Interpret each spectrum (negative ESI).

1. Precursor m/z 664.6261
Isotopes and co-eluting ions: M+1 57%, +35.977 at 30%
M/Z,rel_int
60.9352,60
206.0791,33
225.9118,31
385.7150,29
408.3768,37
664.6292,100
Tentative composition C42H82NO4-. This scan alone may not settle the call. Much of the strong signal is not assigned to this ion. Elutes at 13.1 min.

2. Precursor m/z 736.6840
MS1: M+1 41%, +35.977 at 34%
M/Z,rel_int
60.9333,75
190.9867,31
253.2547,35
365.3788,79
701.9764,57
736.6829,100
Tentative composition C46H90NO5-. Elutes at 13.2 min.

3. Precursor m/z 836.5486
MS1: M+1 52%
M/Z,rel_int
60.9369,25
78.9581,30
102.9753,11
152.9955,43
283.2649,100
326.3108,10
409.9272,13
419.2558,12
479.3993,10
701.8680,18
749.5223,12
Likely formula C46H80NO10P ([M-H]-, ion C46H79NO10P-). Elutes at 13.4 min.

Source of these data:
Species: Danio rerio
MS platform: Thermo Q Exactive HF-X Orbitrap
Genotype: tango2 mutant
Time: 4 weeks
Material: muscle
Method: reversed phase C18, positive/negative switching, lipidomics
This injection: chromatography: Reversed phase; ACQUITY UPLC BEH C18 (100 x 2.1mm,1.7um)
Study: Lipidomics of Tango2 Deficient and Wildtype Zebrafish Muscle Tissue
Accession: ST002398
